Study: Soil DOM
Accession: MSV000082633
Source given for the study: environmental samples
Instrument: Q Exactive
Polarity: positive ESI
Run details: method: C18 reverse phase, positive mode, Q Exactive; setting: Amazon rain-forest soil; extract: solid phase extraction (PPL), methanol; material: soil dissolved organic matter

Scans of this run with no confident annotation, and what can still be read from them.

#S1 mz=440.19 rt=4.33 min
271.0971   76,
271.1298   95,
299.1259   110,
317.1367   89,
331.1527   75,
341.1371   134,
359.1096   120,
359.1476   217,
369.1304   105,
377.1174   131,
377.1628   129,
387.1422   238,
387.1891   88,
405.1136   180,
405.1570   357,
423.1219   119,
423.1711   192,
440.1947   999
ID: No confident match or formula.

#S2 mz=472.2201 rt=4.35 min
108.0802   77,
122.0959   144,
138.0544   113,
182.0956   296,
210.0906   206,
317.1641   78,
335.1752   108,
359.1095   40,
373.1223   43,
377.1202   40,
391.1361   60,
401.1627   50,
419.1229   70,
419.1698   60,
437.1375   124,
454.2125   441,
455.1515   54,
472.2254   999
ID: Low-mass fragments fit 138.0544 C7H8NO2+, 122.0959 C8H12N+, 108.0802 C7H10N+.

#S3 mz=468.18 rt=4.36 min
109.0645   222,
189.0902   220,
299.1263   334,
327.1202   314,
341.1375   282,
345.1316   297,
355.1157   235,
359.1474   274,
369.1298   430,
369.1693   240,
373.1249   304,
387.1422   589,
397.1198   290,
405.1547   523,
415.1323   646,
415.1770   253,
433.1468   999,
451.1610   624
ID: Low-mass fragments fit 109.0645 C7H9O+.

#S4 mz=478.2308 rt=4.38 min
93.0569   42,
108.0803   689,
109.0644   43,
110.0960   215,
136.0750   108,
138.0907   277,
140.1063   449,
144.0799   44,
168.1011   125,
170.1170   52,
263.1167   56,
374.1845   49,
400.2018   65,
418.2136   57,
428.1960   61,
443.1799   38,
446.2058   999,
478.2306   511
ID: Low-mass fragments fit 170.1170 C9H16NO2+, 140.1063 C8H14NO+, 138.0907 C8H12NO+, 136.0750 C8H10NO+, 110.0960 C7H12N+, 108.0803 C7H10N+.

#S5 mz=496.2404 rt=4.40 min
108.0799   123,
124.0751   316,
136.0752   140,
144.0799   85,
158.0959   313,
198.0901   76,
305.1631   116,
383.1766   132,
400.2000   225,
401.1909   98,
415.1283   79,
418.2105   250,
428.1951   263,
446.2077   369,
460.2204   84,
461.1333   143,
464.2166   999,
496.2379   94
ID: Low-mass fragments fit 158.0959 C11H12N+, 144.0799 C10H10N+, 136.0752 C8H10NO+, 124.0751 C7H10NO+, 108.0799 C7H10N+.

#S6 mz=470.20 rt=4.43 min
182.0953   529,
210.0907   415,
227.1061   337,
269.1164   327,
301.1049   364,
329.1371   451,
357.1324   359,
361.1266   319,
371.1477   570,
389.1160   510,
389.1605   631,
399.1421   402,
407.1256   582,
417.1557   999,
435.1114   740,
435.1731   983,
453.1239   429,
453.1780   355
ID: Unassigned.

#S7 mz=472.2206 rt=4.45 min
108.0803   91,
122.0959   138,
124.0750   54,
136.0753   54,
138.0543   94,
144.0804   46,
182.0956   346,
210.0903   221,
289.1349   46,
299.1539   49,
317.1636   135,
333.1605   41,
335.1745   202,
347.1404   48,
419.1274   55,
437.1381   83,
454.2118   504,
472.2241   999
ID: Low-mass fragments fit 144.0804 C10H10N+, 138.0543 C7H8NO2+, 136.0753 C8H10NO+, 124.0750 C7H10NO+, 122.0959 C8H12N+, 108.0803 C7H10N+.

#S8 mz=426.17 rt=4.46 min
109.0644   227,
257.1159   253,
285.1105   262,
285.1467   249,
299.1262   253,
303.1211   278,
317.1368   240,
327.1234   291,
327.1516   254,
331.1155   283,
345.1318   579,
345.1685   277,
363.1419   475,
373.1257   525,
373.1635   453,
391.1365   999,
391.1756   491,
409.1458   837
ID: Low-mass fragments fit 109.0644 C7H9O+.

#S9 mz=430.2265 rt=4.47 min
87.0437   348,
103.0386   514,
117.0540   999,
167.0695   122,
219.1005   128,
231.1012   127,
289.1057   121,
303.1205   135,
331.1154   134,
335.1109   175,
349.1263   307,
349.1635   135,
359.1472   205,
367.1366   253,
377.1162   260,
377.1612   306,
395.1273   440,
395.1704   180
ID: Low-mass fragments fit 117.0540 C5H9O3+, 103.0386 C4H7O3+, 87.0437 C4H7O2+.

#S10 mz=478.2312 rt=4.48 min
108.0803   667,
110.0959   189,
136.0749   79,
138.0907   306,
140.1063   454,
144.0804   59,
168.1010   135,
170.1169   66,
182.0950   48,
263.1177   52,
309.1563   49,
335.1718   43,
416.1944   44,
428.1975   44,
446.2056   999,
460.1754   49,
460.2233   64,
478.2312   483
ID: Low-mass fragments fit 170.1169 C9H16NO2+, 144.0804 C10H10N+, 140.1063 C8H14NO+, 138.0907 C8H12NO+, 136.0749 C8H10NO+, 110.0959 C7H12N+, 108.0803 C7H10N+.

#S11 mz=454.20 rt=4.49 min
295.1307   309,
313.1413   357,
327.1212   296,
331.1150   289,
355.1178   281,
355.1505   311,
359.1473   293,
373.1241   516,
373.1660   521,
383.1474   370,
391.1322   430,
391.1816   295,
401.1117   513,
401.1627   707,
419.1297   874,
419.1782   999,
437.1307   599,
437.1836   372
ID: Reads as metal adduct ion.

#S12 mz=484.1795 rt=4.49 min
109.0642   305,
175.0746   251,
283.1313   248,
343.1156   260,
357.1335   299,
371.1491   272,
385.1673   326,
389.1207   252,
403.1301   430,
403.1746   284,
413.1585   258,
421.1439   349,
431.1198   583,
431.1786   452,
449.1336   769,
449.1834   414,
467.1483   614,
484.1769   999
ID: Low-mass fragments fit 109.0642 C7H9O+.

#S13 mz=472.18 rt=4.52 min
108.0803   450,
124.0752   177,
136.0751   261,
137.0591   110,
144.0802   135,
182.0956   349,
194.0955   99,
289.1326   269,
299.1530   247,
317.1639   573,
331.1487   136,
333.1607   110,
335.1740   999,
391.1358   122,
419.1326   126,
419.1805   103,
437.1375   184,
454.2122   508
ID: Low-mass fragments fit 144.0802 C10H10N+, 137.0591 C8H9O2+, 136.0751 C8H10NO+, 124.0752 C7H10NO+, 108.0803 C7H10N+.

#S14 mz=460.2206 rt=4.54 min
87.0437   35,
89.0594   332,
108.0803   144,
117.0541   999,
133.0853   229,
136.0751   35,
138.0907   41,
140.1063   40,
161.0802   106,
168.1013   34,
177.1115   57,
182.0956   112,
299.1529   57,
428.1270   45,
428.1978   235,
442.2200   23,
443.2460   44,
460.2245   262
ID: Low-mass fragments fit 161.0802 C7H13O4+, 133.0853 C6H13O3+, 117.0541 C5H9O3+, 108.0803 C7H10N+, 89.0594 C4H9O2+.

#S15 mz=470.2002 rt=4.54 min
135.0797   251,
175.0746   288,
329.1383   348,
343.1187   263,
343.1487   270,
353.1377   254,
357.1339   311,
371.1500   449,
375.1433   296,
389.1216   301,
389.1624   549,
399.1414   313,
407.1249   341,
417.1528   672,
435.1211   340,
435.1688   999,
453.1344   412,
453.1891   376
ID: Low-mass fragments fit 135.0797 C9H11O+.

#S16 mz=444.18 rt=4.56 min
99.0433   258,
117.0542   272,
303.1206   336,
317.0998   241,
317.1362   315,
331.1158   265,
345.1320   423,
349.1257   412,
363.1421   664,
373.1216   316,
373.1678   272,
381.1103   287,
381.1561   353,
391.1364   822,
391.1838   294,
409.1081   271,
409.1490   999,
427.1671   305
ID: Low-mass fragments fit 117.0542 C5H9O3+, 99.0433 C5H7O2+.

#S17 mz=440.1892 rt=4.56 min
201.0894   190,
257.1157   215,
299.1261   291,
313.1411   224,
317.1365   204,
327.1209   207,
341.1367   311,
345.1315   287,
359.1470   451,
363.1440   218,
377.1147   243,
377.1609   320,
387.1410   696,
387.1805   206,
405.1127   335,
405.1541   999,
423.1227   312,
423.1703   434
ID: Unassigned.

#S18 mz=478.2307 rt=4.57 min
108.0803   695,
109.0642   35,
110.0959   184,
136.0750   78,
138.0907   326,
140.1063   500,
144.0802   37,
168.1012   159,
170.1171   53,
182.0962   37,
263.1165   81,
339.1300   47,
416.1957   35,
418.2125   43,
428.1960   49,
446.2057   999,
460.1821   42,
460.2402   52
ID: Low-mass fragments fit 170.1171 C9H16NO2+, 168.1012 C9H14NO2+, 140.1063 C8H14NO+, 138.0907 C8H12NO+, 136.0750 C8H10NO+, 110.0959 C7H12N+, 108.0803 C7H10N+.

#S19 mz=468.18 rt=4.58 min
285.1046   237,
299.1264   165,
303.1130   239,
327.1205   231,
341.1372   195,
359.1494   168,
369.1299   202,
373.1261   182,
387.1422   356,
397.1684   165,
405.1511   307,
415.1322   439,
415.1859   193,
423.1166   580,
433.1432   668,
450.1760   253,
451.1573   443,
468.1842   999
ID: No annotation.

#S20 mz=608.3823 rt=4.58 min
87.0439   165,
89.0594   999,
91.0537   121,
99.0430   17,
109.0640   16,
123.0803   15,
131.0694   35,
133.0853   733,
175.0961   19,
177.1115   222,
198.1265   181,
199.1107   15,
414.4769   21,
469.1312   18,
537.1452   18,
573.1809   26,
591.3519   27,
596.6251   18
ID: Low-mass fragments fit 133.0853 C6H13O3+, 91.0537 C7H7+, 89.0594 C4H9O2+, 87.0439 C4H7O2+. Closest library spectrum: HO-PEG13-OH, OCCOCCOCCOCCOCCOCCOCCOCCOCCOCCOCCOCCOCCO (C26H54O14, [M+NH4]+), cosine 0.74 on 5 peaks; too weak to name it.

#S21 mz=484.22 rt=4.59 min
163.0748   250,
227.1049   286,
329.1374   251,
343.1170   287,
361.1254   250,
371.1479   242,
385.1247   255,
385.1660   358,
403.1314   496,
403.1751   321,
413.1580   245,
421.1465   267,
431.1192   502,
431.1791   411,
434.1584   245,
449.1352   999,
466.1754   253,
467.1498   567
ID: Unknown.

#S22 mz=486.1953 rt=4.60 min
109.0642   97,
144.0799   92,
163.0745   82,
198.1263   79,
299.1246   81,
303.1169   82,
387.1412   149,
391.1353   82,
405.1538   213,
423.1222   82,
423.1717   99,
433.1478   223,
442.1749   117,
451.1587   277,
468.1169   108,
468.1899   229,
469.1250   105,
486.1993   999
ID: Low-mass fragments fit 144.0799 C10H10N+, 109.0642 C7H9O+.

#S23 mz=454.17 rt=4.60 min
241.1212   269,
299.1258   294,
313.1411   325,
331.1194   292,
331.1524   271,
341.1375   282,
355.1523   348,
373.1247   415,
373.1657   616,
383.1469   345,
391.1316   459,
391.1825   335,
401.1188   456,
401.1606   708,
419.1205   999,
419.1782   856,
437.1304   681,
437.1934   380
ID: Unknown.

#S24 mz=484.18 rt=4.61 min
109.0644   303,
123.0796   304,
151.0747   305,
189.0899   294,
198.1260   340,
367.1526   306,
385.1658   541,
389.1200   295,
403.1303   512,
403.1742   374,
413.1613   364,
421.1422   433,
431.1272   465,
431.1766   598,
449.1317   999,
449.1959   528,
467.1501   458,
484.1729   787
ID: Low-mass fragments fit 151.0747 C9H11O2+, 123.0796 C8H11O+, 109.0644 C7H9O+.

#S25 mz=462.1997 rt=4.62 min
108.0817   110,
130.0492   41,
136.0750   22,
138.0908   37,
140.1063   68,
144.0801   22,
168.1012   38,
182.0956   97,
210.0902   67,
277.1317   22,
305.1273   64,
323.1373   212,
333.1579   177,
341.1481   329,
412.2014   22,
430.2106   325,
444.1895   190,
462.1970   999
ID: Low-mass fragments fit 168.1012 C9H14NO2+, 144.0801 C10H10N+, 140.1063 C8H14NO+, 138.0908 C8H12NO+, 136.0750 C8H10NO+, 130.0492 C5H8NO3+.
